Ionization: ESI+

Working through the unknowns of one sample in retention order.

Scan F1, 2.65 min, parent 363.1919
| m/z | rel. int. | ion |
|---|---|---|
| 51.918 | 2 |  |
| 55.055 | 6 | C4H7+ |
| 61.966 | 2 |  |
| 63.933 | 2 |  |
| 70.065 | 10 | C4H8N+ |
| 72.081 | 12 | C4H10N+ |
| 84.081 | 5 | C5H10N+ |
| 86.097 | 4 | C5H12N+ |
| 90.977 | 3 |  |
| 91.888 | 5 |  |
| 95.086 | 2 | C7H11+ |
| 101.060 | 6 | C5H9O2+ |
| 112.076 | 2 | C6H10NO+ |
| 118.907 | 2 |  |
| 120.081 | 5 | C8H10N+ |
| 126.091 | 2 | C7H12NO+ |
| 136.076 | 3 | C8H10NO+ |
| 166.086 | 2 | C9H12NO2+ loss of C10H15NO3 |
| 171.150 | 5 | C9H19N2O+ loss of C10H8O4 |
| 199.145 | 2 | C10H19N2O2+ loss of C9H8O3 |
| 215.139 | 3 | C10H19N2O3+ loss of C9H8O2 |
| 217.133 | 3 | C13H17N2O+ loss of C6H10O4 |
| 219.150 | 2 | C13H19N2O+ loss of C6H8O4 |
| 230.953 | 2 |  |
| 247.144 | 2 | C14H19N2O2+ loss of C5H8O3 |
| 249.144 | 2 | C10H21N2O5+ loss of C9H6 |
| 263.139 | 27 | C14H19N2O3+ loss of C5H8O2 |
| 264.143 | 4 |  |
| 275.125 | 6 |  |
| 277.063 | 2 |  |
| 363.192 | 100 | precursor |
Annotation: Likely formula C19H26N2O5 ([M+H]+, ion C19H27N2O5+). Confidence 0.80.
Candidates for C19H26N2O5 [M+H]+, with the chance of each: CC(C)(C)OC(=O)NC(Cc1ccccc1)C(=O)N1CCCC1C(=O)O: 0.30 | CC(C)(C)OC(=O)N1CCCC1C(=O)NC(Cc1ccccc1)C(=O)O: 0.22 | other: 0.48

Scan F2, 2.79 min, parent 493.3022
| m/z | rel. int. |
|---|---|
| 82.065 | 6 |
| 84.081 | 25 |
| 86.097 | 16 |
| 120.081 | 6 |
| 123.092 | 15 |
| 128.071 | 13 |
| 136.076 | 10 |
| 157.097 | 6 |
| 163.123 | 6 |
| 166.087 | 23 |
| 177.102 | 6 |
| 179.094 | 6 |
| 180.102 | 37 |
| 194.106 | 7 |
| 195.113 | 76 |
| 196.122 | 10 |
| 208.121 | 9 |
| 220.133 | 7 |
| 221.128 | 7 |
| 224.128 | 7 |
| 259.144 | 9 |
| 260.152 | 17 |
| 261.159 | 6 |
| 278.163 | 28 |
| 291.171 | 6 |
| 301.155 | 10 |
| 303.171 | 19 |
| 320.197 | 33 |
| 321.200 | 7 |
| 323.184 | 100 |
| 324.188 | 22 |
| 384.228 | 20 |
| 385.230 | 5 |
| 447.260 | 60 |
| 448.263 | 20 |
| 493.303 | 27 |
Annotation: Precursor loses C2H6O to 447.260. Low-mass fragments fit 163.123 C10H15N2+, 157.097 C7H13N2O2+, 136.076 C8H10NO+, 128.071 C6H10NO2+, 123.092 C7H11N2+, 120.081 C8H10N+, 86.097 C5H12N+, 84.081 C5H10N+, 82.065 C5H8N+. Commonly read as 86.097 (leucine or isoleucine immonium), 84.081 (lysine or pipecolate immonium), though other structures fit. Formula candidates: C25H41N4O6+ 0.11.

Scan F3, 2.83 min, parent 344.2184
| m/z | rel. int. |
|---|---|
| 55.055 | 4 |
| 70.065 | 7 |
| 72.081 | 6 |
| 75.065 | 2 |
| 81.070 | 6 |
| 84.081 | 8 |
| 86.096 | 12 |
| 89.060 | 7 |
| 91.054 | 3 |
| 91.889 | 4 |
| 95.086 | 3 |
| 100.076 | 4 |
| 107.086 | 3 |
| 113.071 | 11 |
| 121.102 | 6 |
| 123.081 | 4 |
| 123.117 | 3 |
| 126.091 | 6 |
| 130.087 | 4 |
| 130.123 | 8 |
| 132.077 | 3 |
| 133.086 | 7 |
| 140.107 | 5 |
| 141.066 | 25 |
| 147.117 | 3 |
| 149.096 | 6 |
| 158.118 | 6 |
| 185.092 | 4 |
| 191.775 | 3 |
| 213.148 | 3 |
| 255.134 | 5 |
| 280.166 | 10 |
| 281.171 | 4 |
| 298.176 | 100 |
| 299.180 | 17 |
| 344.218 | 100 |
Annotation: Precursor loses C2H6O to 298.176. Low-mass fragments fit 158.118 C8H16NO2+, 141.066 C6H9N2O2+, 133.086 C6H13O3+, 130.123 C7H16NO+, 126.091 C7H12NO+, 121.102 C9H13+, 113.071 C5H9N2O+, 89.060 C4H9O2+, 86.096 C5H12N+, 84.081 C5H10N+, 81.070 C6H9+, 72.081 C4H10N+, 70.065 C4H8N+. Formula candidates: C16H30N3O5+ 0.44.

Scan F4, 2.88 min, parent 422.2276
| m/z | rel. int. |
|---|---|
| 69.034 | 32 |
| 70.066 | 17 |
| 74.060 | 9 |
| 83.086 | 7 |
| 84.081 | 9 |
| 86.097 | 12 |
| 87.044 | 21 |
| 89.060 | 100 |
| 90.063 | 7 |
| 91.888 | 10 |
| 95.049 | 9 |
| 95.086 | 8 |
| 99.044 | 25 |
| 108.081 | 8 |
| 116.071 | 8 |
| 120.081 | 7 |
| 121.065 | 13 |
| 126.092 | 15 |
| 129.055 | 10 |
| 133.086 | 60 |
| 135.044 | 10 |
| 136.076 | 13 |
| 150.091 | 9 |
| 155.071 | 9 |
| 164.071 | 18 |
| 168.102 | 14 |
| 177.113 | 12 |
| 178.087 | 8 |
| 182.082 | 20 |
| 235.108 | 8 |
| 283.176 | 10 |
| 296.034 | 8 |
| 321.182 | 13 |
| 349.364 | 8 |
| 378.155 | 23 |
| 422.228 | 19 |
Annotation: Low-mass fragments fit 155.071 C8H11O3+, 150.091 C9H12NO+, 136.076 C8H10NO+, 133.086 C6H13O3+, 129.055 C6H9O3+, 126.092 C7H12NO+, 121.065 C8H9O+, 120.081 C8H10N+, 116.071 C5H10NO2+, 108.081 C7H10N+, 99.044 C5H7O2+, 95.086 C7H11+, 95.049 C6H7O+, 89.060 C4H9O2+, 87.044 C4H7O2+, 86.097 C5H12N+, 84.081 C5H10N+, 83.086 C6H11+, 74.060 C3H8NO+, 70.066 C4H8N+, 69.034 C4H5O+. Commonly read as 133.086 (polyethylene glycol unit), 89.060 (polyethylene glycol unit), 70.066 (proline immonium), though other structures fit.

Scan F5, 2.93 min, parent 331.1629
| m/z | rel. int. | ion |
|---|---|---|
| 70.065 | 4 | C4H8N+ |
| 72.081 | 10 | C4H10N+ |
| 81.070 | 8 | C6H9+ |
| 83.086 | 8 | C6H11+ |
| 84.081 | 12 | C5H10N+ |
| 86.097 | 20 | C5H12N+ |
| 91.888 | 10 |  |
| 120.974 | 5 |  |
| 126.091 | 10 | C7H12NO+ |
| 144.102 | 6 | C7H14NO2+ loss of C9H10NNaO2 |
| 149.060 | 8 | C9H9O2+ loss of C7H15N2NaO2 |
| 168.102 | 8 | C9H14NO2+ loss of C7H10NNaO2 |
| 172.133 | 7 | C9H18NO2+ loss of C7H6NNaO2 |
| 173.128 | 4 | C8H17N2O2+ loss of C8H7NaO2 |
| 186.149 | 7 | C10H20NO2+ loss of C6H4NNaO2 |
| 281.097 | 7 |  |
| 313.107 | 12 |  |
| 331.163 | 100 | precursor |
Annotation: Likely formula C16H24N2O4 ([M+Na]+, ion C16H24N2NaO4+). A better scan would help confirm this. Confidence 0.73.

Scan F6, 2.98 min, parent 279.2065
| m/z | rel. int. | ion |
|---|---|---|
| 55.055 | 16 | C4H7+ |
| 56.058 | 1 |  |
| 57.070 | 1 |  |
| 59.050 | 3 | C3H7O+ |
| 69.070 | 1 |  |
| 83.049 | 6 | C5H7O+ loss of C11H20N2O |
| 86.096 | 5 | C5H12N+ loss of C11H15NO2 |
| 91.054 | 1 |  |
| 97.065 | 1 |  |
| 101.060 | 35 | C5H9O2+ loss of C11H18N2 |
| 102.063 | 1 |  |
| 112.076 | 1 |  |
| 113.060 | 8 | C6H9O2+ loss of C10H18N2 |
| 114.092 | 1 |  |
| 120.081 | 7 | C8H10N+ loss of C8H17NO2 |
| 121.084 | 1 |  |
| 123.092 | 16 | C7H11N2+ loss of C9H16O2 |
| 124.095 | 1 |  |
| 144.081 | 2 | C10H10N+ loss of C6H17NO2 |
| 146.064 | 1 |  |
| 149.024 | 3 |  |
| 149.837 | 1 |  |
| 150.027 | 1 |  |
| 166.086 | 1 |  |
| 179.155 | 36 | C11H19N2+ loss of C5H8O2 |
| 180.158 | 4 |  |
| 204.139 | 4 | C13H18NO+ loss of C3H9NO |
| 205.142 | 1 |  |
| 209.129 | 1 |  |
| 222.149 | 2 | C13H20NO2+ loss of C3H7N |
| 223.144 | 6 | C12H19N2O2+ loss of C4H8 |
| 223.153 | 1 |  |
| 224.147 | 1 |  |
| 245.138 | 1 |  |
| 261.113 | 1 |  |
| 279.207 | 100 | precursor |
Annotation: Tentative composition C16H27N2O2+. Confidence 0.87.

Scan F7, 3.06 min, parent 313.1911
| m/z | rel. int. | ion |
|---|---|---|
| 55.055 | 21 | C4H7+ |
| 57.034 | 1 |  |
| 59.050 | 2 | C3H7O+ |
| 70.065 | 2 |  |
| 72.081 | 2 |  |
| 81.070 | 3 | C6H9+ |
| 83.049 | 7 | C5H7O+ |
| 83.086 | 4 | C6H11+ |
| 86.097 | 3 | C5H12N+ |
| 91.889 | 2 |  |
| 95.021 | 1 |  |
| 101.060 | 35 | C5H9O2+ |
| 105.070 | 5 | C8H9+ |
| 118.999 | 1 |  |
| 120.081 | 4 | C8H10N+ loss of C11H15NO2 |
| 121.101 | 2 | C9H13+ loss of C10H12N2O2 |
| 122.084 | 3 |  |
| 122.103 | 1 |  |
| 126.092 | 19 | C7H12NO+ loss of C12H13NO |
| 130.066 | 2 | C9H8N+ loss of C10H17NO2 |
| 196.134 | 2 |  |
| 210.094 | 1 |  |
| 213.139 | 47 | C14H17N2+ loss of C5H8O2 |
| 214.142 | 9 |  |
| 236.128 | 2 |  |
| 248.900 | 2 |  |
| 249.091 | 10 |  |
| 250.095 | 2 |  |
| 261.148 | 1 |  |
| 278.139 | 2 |  |
| 296.149 | 4 |  |
| 298.107 | 2 |  |
| 299.009 | 1 |  |
| 309.869 | 1 |  |
| 313.191 | 100 | precursor |
Annotation: Tentative composition C19H25N2O2+. Confidence 0.51.

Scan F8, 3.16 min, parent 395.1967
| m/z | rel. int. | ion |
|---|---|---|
| 53.064 | 2 |  |
| 55.055 | 5 | C4H7+ |
| 70.065 | 3 | C4H8N+ |
| 84.081 | 3 | C5H10N+ |
| 91.889 | 3 |  |
| 101.060 | 2 | C5H9O2+ |
| 110.881 | 2 |  |
| 113.895 | 3 |  |
| 126.092 | 4 | C7H12NO+ |
| 139.124 | 2 | C8H15N2+ |
| 164.070 | 6 | C9H10NO2+ |
| 173.917 | 2 |  |
| 182.082 | 10 | C9H12NO3+ |
| 184.133 | 3 | C10H18NO2+ |
| 184.884 | 3 |  |
| 225.124 | 12 | C11H17N2O3+ loss of C12H10O |
| 280.746 | 3 |  |
| 295.144 | 13 | C18H19N2O2+ loss of C5H8O2 |
| 296.148 | 4 |  |
| 304.347 | 3 |  |
| 337.246 | 4 |  |
| 351.129 | 4 |  |
| 395.197 | 100 | precursor |
Annotation: Likely formula C23H26N2O4 ([M+H]+, ion C23H27N2O4+). Confidence 0.80.
Candidates for C23H26N2O4 [M+H]+, with the chance of each: CC(C)(C)C#Cc1ccc2c(c1)CCn1c-2cc(OCC2COCCO2)nc1=O: 0.08 | CCCCC#Cc1ccc2c(c1)CCn1c-2cc(OCC2COCCO2)nc1=O: 0.06 | other: 0.86

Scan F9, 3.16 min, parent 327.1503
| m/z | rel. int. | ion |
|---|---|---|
| 56.050 | 2 |  |
| 59.050 | 6 | C3H7O+ |
| 70.066 | 1 |  |
| 81.070 | 2 |  |
| 95.086 | 2 |  |
| 97.065 | 2 |  |
| 99.081 | 2 |  |
| 107.086 | 2 |  |
| 109.045 | 61 | C7H6F+ |
| 110.048 | 5 |  |
| 116.050 | 13 | C8H6N+ |
| 117.091 | 2 |  |
| 123.061 | 2 |  |
| 126.091 | 2 |  |
| 133.101 | 2 |  |
| 138.072 | 1 |  |
| 156.045 | 1 |  |
| 166.065 | 3 |  |
| 169.076 | 2 |  |
| 195.092 | 4 |  |
| 224.087 | 2 |  |
| 233.076 | 2 |  |
| 234.071 | 6 | C16H9FN+ loss of C3H11NO2 |
| 235.075 | 2 |  |
| 235.092 | 2 |  |
| 240.081 | 5 |  |
| 242.096 | 2 |  |
| 259.079 | 2 |  |
| 260.087 | 9 | C18H11FN+ loss of CH9NO2 |
| 262.103 | 39 | C18H13FN+ loss of CH7NO2 |
| 263.107 | 8 |  |
| 274.102 | 3 |  |
| 291.129 | 100 | C19H16FN2+ loss of 2 H2O |
| 292.133 | 25 |  |
| 309.140 | 27 | C19H18FN2O+ loss of H2O |
| 310.143 | 7 |  |
Annotation: Tentatively N#Cc1ccc2c(c1)COC2(CCCNCO)c1ccc(F)cc1 or a related isomer (C19H19FN2O2, [M+H]+). Likely class: Benzene and substituted derivatives. Confidence 0.51.
Candidates for C19H19FN2O2 [M+H]+, with the chance of each: N#Cc1ccc2c(c1)COC2(CCCNCO)c1ccc(F)cc1: 0.32 | CN(O)CCCC1(c2ccc(F)cc2)OCc2cc(C#N)ccc21 (in silico): 0.06 | other: 0.62

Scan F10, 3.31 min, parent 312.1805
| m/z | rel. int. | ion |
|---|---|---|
| 81.070 | 3 |  |
| 83.086 | 2 |  |
| 86.097 | 2 |  |
| 91.888 | 2 |  |
| 91.890 | 2 |  |
| 95.086 | 3 |  |
| 103.075 | 2 |  |
| 105.070 | 2 |  |
| 107.049 | 5 | C7H7O+ |
| 107.086 | 2 |  |
| 109.101 | 2 |  |
| 120.081 | 10 | C8H10N+ loss of C8H16O5 |
| 123.081 | 3 |  |
| 126.092 | 3 |  |
| 131.086 | 2 |  |
| 132.081 | 2 |  |
| 133.102 | 2 |  |
| 148.076 | 3 |  |
| 159.117 | 2 |  |
| 180.102 | 4 | C10H14NO2+ loss of C6H12O3 |
| 192.102 | 2 |  |
| 194.064 | 2 |  |
| 208.097 | 19 | C11H14NO3+ loss of C5H12O2 |
| 209.101 | 3 |  |
| 220.097 | 2 |  |
| 236.128 | 100 | C13H18NO3+ loss of C3H8O2 |
| 237.132 | 16 |  |
| 248.129 | 5 | C14H18NO3+ loss of C2H8O2 |
| 249.091 | 3 |  |
| 266.139 | 17 | C14H20NO4+ loss of C2H6O |
| 267.142 | 2 |  |
| 275.201 | 2 |  |
| 277.086 | 9 |  |
| 277.216 | 2 |  |
| 295.097 | 13 |  |
| 312.181 | 27 | precursor |
Annotation: Tentative composition C16H26NO5+. Confidence 0.61.
Candidates for C16H25NO5 [M+H]+, with the chance of each: 1-[9-(2-methoxyethoxy)-6-oxononyl]pyrrole-2,5-dione, COCCOCCCC(=O)CCCCCN1C(=O)C=CC1=O: 0.19 | other: 0.81

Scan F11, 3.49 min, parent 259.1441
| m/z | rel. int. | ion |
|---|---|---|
| 70.019 | 4 |  |
| 81.070 | 6 | C6H9+ loss of C9H10N2O2 |
| 91.887 | 4 |  |
| 91.890 | 7 |  |
| 95.086 | 7 | C7H11+ loss of C8H8N2O2 |
| 101.038 | 4 | C8H5+ loss of C7H14N2O2 |
| 106.886 | 4 |  |
| 109.101 | 7 | C8H13+ loss of C7H6N2O2 |
| 111.080 | 7 | C7H11O+ loss of C8H8N2O |
| 113.060 | 7 | C6H9O2+ loss of C9H10N2 |
| 120.081 | 6 | C8H10N+ loss of C7H9NO2 |
| 121.842 | 5 |  |
| 122.060 | 7 | C7H8NO+ loss of C8H11NO |
| 123.081 | 11 | C8H11O+ loss of C7H8N2O |
| 124.076 | 10 | C7H10NO+ loss of C8H9NO |
| 134.956 | 4 |  |
| 136.076 | 5 | C8H10NO+ loss of C7H9NO |
| 183.102 | 5 |  |
| 214.124 | 11 | C14H16NO+ loss of CH3NO |
| 214.144 | 12 |  |
| 231.149 | 51 | C14H19N2O+ loss of CO |
| 232.134 | 6 | C14H18NO2+ loss of HCN |
| 232.154 | 5 |  |
| 242.118 | 6 | C15H16NO2+ loss of NH3 |
| 259.144 | 100 | precursor |
Annotation: Tentative composition C15H19N2O2+. Confidence 0.79.

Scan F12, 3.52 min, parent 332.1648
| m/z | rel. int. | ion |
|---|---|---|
| 55.055 | 9 | C4H7+ |
| 67.960 | 3 |  |
| 83.086 | 4 | C6H11+ |
| 86.006 | 3 |  |
| 95.086 | 6 | C7H11+ |
| 97.065 | 6 | C6H9O+ |
| 101.060 | 8 | C5H9O2+ |
| 107.086 | 7 | C8H11+ |
| 109.101 | 5 | C8H13+ |
| 113.060 | 7 | C6H9O2+ |
| 128.954 | 4 |  |
| 145.102 | 4 | C11H13+ loss of C11H9NO2 |
| 149.060 | 7 | C9H9O2+ loss of C13H13N |
| 160.921 | 4 |  |
| 232.112 | 41 | C17H14N+ loss of C5H8O2 |
| 233.115 | 7 |  |
| 257.165 | 6 |  |
| 265.334 | 4 |  |
| 285.768 | 4 |  |
| 332.165 | 100 | precursor |
Annotation: Tentative composition C22H22NO2+. Confidence 0.52.

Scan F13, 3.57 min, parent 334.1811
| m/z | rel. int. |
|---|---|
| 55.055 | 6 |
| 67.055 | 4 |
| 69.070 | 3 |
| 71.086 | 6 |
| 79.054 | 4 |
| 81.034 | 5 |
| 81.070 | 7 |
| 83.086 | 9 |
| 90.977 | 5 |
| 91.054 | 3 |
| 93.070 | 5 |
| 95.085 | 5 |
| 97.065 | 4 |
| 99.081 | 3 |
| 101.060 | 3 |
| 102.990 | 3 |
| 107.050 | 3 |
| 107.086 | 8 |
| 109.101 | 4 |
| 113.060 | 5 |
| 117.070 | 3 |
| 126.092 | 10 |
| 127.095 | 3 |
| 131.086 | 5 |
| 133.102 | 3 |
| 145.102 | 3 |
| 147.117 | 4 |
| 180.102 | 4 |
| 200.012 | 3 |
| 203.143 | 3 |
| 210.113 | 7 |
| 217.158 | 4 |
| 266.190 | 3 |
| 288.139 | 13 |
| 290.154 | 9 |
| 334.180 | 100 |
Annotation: Precursor loses C2H6O to 288.139. Formula candidates: C22H24NO2+ 0.70. If right, neutral C22H23NO2, [M+H]+. Under C22H24NO2+: fragments: 290.154 C20H20NO+, 288.139 C20H18NO+, 203.143 C14H19O+, 180.102 C10H14NO2+, 147.117 C11H15+, 145.102 C11H13+, 133.102 C10H13+, 131.086 C10H11+, 126.092 C7H12NO+, 117.070 C9H9+, 113.060 C6H9O2+, 109.101 C8H13+, 107.086 C8H11+, 107.050 C7H7O+, 101.060 C5H9O2+, 99.081 C6H11O+, 97.065 C6H9O+, 95.085 C7H11+, 93.070 C7H9+, 91.054 C7H7+, 83.086 C6H11+, 81.070 C6H9+, 81.034 C5H5O+, 79.054 C6H7+, 71.086 C5H11+, 69.070 C5H9+, 67.055 C5H7+, 55.055 C4H7+.

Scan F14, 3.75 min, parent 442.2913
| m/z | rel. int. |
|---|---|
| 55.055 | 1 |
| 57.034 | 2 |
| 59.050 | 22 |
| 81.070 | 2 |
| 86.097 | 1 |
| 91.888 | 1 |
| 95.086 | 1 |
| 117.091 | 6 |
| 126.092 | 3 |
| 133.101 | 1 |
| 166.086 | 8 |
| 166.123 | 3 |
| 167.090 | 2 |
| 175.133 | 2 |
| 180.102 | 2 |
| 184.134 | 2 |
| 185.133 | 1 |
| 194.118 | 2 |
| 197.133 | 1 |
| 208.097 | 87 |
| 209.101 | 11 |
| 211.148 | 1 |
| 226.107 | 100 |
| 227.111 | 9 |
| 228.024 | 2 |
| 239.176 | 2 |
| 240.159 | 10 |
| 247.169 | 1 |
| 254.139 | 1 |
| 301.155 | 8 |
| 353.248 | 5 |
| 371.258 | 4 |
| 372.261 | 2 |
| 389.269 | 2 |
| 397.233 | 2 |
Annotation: Low-mass fragments fit 117.091 C6H13O2+, 59.050 C3H7O+. Formula candidates: C22H40N3O6+ 0.41.

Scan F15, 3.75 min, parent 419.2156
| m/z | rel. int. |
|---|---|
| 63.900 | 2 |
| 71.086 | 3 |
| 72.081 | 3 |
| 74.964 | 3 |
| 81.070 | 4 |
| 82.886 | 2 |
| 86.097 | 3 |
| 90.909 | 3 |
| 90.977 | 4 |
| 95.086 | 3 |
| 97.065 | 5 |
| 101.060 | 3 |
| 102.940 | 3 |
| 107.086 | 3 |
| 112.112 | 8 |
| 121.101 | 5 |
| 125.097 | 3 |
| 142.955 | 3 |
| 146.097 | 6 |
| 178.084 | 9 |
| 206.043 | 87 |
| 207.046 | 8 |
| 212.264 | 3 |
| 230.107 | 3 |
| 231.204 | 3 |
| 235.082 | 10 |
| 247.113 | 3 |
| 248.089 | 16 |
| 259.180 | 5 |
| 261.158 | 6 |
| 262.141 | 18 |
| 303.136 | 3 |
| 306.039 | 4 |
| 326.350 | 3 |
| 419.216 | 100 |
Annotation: Low-mass fragments fit 146.097 C10H12N+, 121.101 C9H13+, 112.112 C7H14N+, 97.065 C6H9O+.

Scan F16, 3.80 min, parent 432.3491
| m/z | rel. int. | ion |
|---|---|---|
| 67.055 | 9 | C5H7+ |
| 81.070 | 7 | C6H9+ |
| 83.086 | 11 | C6H11+ |
| 84.081 | 9 | C5H10N+ |
| 89.060 | 9 |  |
| 91.889 | 9 |  |
| 93.070 | 8 | C7H9+ |
| 95.086 | 9 | C7H11+ |
| 107.086 | 10 | C8H11+ |
| 109.101 | 10 | C8H13+ |
| 112.076 | 33 | C6H10NO+ |
| 119.086 | 14 | C9H11+ |
| 121.102 | 10 | C9H13+ |
| 135.081 | 7 | C9H11O+ |
| 135.117 | 12 | C10H15+ |
| 140.107 | 9 | C8H14NO+ |
| 145.101 | 9 | C11H13+ |
| 146.027 | 44 |  |
| 161.133 | 14 | C12H17+ |
| 162.127 | 11 | C11H16N+ |
| 183.117 | 8 | C14H15+ |
| 201.783 | 7 |  |
| 228.107 | 9 |  |
| 244.137 | 7 |  |
| 248.090 | 65 |  |
| 255.211 | 9 | C19H27+ loss of C8H19NO3 |
| 272.126 | 8 |  |
| 273.223 | 13 | C19H29O+ loss of C8H17NO2 |
| 293.212 | 12 | C18H29O3+ loss of C9H17N |
| 299.237 | 14 | C21H31O+ loss of C6H15NO2 |
| 308.147 | 52 |  |
| 310.222 | 7 |  |
| 392.355 | 8 |  |
| 414.337 | 100 | C27H44NO2+ loss of H2O |
| 415.340 | 28 |  |
| 432.348 | 45 | precursor |
Annotation: Tentative composition C27H46NO3+. Confidence 0.55.
